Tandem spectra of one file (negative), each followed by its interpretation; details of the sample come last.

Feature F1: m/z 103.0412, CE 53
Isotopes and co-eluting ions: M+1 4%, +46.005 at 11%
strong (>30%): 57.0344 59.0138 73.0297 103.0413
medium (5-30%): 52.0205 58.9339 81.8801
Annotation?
No confident match or formula. Eluted at 14.5 min.

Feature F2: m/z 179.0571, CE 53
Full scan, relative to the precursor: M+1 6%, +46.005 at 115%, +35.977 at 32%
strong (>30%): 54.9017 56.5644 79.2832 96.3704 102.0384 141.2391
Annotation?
Ion formula probably C7H7N4O2-. This scan alone may not settle the call. Some main peaks are unassigned, so the spectrum may be mixed. Eluted at 14.6 min.

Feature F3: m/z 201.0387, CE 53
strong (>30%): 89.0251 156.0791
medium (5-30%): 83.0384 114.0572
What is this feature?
Ion C7H6N4NaO2-, likely [M+Na-2H]- of C7H8N4O2; structure open. Another ion of the same compound would help confirm this. The spectrum may be mixed. Eluted at 14.9 min.

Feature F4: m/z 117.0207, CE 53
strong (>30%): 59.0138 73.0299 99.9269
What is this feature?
Ion formula probably C5HN4-. Another ion of the same compound would help confirm this. The spectrum may be mixed. Eluted at 15.0 min.

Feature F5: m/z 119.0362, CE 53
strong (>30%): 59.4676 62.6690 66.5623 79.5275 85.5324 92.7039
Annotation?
Ion formula probably C5H3N4-. This scan alone may not settle the call. Some main peaks are unassigned, so the spectrum may be mixed. The spectrum may be mixed. Eluted at 14.6 min.

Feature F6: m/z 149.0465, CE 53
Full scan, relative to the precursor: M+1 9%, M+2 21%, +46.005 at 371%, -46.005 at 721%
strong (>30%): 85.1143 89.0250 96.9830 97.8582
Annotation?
Ion formula probably C6H5N4O-. Some main peaks are unassigned, so the spectrum may be mixed. Eluted at 14.7 min.

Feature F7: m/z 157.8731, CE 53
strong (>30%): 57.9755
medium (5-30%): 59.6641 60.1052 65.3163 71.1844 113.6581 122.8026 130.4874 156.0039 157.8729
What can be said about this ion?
Reads as inorganic or metal-containing ion. This scan alone may not settle the call. Eluted at 14.3 min.

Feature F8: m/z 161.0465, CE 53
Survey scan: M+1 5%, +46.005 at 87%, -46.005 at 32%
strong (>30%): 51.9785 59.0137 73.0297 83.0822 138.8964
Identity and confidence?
Ion formula probably C7H5N4O-. Another ion of the same compound would help confirm this. Some main peaks are unassigned, so the spectrum may be mixed. Eluted at 14.8 min.

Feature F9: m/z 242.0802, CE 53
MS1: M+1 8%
strong (>30%): 78.9594 [O3P-]
medium (5-30%): 168.0447 228.1876 242.0803 [C7H17NO6P- precursor]
weak (<5%): 102.9579
Which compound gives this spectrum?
Ion C7H17NO6P-, likely [M-H]- of C7H18NO6P; structure open. This scan alone may not settle the call. Eluted at 14.3 min.
Ranked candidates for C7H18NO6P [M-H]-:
  CN(C)CCOP(=O)(O)OCC(O)CO: 0.30
  not listed: 0.70

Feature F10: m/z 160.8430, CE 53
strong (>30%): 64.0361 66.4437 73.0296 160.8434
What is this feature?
Reads as inorganic or metal-containing ion. This scan alone may not settle the call. The spectrum may be mixed. Eluted at 14.3 min.

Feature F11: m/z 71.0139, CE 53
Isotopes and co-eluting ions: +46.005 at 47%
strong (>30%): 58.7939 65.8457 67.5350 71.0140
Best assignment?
Ion formula probably C3H3O2-. May be an in-source fragment. Some main peaks are unassigned, so the spectrum may be mixed. Eluted at 14.4 min.

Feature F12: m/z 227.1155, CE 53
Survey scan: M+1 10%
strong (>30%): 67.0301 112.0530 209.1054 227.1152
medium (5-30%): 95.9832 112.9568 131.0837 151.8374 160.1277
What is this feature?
Mass differences fit H2O to 209.1054. Eluted at 14.4 min.

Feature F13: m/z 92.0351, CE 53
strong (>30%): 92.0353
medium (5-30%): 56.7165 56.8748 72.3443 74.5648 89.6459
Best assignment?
Ion formula probably C2H6NO3-. This scan alone may not settle the call. Eluted at 15.0 min.

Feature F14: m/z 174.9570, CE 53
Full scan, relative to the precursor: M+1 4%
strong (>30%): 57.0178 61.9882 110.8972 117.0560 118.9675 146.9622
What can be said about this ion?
Reads as inorganic or metal-containing ion. Eluted at 14.6 min.

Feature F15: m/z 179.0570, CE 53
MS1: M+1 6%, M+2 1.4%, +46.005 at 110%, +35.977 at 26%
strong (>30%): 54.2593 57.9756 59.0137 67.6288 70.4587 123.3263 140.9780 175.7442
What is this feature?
Ion formula probably C7H7N4O2-. This scan alone may not settle the call. Some main peaks are unassigned, so the spectrum may be mixed. Eluted at 14.3 min.

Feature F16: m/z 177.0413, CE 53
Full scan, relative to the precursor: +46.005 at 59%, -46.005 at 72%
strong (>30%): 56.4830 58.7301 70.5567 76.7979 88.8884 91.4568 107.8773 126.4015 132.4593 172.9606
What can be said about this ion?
Ion formula probably C7H5N4O2-. Some main peaks are unassigned, so the spectrum may be mixed. Eluted at 14.4 min.

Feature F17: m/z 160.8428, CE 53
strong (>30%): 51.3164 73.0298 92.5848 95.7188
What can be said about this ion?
Reads as inorganic or metal-containing ion. This scan alone may not settle the call. The spectrum may be mixed. Eluted at 14.9 min.

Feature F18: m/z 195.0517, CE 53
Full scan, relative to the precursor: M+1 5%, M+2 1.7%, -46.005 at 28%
strong (>30%): 59.0137 [C2H3O2-] 75.0090 [C2H3O3-] 195.0520 [C7H7N4O3- precursor]
medium (5-30%): 70.9546 91.9736
What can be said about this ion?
Ion formula probably C7H7N4O3-. This scan alone may not settle the call. Eluted at 14.4 min.

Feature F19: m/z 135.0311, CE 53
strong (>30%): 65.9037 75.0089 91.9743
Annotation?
Ion formula probably C5H3N4O-. The spectrum may be mixed. Eluted at 14.9 min.

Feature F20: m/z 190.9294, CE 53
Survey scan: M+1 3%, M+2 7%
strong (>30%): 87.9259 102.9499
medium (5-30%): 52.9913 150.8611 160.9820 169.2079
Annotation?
Reads as inorganic or metal-containing ion. Eluted at 14.6 min.

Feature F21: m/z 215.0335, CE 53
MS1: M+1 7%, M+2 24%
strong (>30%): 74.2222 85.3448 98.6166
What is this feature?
Ion formula probably C7H8ClN4O2-. Another ion of the same compound would help confirm this. Some main peaks are unassigned, so the spectrum may be mixed. Eluted at 14.5 min.

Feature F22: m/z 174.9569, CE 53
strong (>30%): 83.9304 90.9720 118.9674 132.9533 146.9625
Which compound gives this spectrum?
Reads as inorganic or metal-containing ion. Eluted at 15.0 min.

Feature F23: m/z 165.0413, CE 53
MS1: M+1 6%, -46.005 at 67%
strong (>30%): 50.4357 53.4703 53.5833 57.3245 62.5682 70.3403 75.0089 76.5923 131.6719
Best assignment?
Ion formula probably C6H5N4O2-. Another ion of the same compound would help confirm this. Some main peaks are unassigned, so the spectrum may be mixed. Eluted at 14.6 min.

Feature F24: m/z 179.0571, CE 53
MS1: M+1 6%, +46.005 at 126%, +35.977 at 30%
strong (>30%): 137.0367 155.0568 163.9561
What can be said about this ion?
Ion formula probably C7H7N4O2-. Eluted at 15.0 min.

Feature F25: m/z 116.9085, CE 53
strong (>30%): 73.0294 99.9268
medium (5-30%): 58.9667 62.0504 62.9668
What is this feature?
Reads as inorganic or metal-containing ion. The spectrum may be mixed. Eluted at 15.0 min.

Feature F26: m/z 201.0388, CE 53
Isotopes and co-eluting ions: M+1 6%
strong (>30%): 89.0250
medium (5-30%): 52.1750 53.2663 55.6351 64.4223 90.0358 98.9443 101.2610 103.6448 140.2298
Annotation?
Ion formula probably C7H6N4NaO2-. Another ion of the same compound would help confirm this. Some main peaks are unassigned, so the spectrum may be mixed. Eluted at 14.5 min.

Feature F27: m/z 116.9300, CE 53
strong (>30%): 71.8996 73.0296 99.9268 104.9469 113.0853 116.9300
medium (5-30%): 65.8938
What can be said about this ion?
Reads as inorganic or metal-containing ion. The spectrum may be mixed. Eluted at 14.4 min.

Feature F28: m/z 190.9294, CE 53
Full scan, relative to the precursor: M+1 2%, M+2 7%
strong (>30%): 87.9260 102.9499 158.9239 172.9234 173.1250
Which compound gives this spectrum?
Reads as inorganic or metal-containing ion. Eluted at 15.0 min.

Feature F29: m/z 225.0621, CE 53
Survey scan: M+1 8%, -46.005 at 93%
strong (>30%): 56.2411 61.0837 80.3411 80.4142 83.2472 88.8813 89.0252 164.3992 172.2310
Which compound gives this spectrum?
Ion formula probably C8H9N4O4-. Another ion of the same compound would help confirm this. Some main peaks are unassigned, so the spectrum may be mixed. Eluted at 14.3 min.

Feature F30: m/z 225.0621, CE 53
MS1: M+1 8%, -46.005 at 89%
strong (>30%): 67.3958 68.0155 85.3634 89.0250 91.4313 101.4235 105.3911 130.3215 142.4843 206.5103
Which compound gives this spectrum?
Ion formula probably C8H9N4O4-. Another ion of the same compound would help confirm this. Some main peaks are unassigned, so the spectrum may be mixed. Eluted at 14.7 min.

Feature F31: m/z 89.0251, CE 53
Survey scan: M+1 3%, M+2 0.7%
strong (>30%): 89.0251 [C3H5O3- precursor]
weak (<5%): 71.0139 [C3H3O2-] 72.9933 [C2HO3-] 87.0094
Best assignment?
Ion C3H5O3-, likely [M-H]- of C3H6O3; structure open. Eluted at 14.8 min.
Ranked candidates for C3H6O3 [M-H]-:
  Lactic acid, CC(O)C(=O)O: 0.17
  1,1-dihydroxypropan-2-one, CC(=O)C(O)O: 0.08
  Dihydroxyacetone, O=C(CO)CO: 0.06
  prop-2-ene-1,1,2-triol, C=C(O)C(O)O: 0.05
  3,3-dihydroxypropanal, O=CCC(O)O: 0.04
  not listed: 0.60

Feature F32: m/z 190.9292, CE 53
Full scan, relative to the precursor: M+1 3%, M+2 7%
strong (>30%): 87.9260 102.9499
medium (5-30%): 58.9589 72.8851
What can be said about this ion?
Reads as inorganic or metal-containing ion. Eluted at 14.3 min.

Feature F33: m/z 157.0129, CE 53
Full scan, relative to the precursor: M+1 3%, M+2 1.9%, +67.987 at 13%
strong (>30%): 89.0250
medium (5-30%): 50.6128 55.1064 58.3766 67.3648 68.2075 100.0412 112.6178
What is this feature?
Ion formula probably C5H2N4NaO-. Another ion of the same compound would help confirm this. Some main peaks are unassigned, so the spectrum may be mixed. Eluted at 14.4 min.

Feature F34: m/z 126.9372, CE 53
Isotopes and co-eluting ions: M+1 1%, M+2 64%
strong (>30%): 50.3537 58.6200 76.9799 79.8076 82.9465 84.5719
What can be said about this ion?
Reads as inorganic or metal-containing ion. This scan alone may not settle the call. Eluted at 14.3 min.

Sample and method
Species: Rattus norvegicus
Instrument: Thermo Q Exactive Orbitrap
Preparation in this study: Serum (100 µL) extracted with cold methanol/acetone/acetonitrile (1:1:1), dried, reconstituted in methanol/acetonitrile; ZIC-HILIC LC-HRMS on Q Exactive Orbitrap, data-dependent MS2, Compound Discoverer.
Health: control (group housed)
Treatment: fluoxetine
Time: 3 weeks treatment
Material: serum
Dose: 15 mg/kg/day
Dataset: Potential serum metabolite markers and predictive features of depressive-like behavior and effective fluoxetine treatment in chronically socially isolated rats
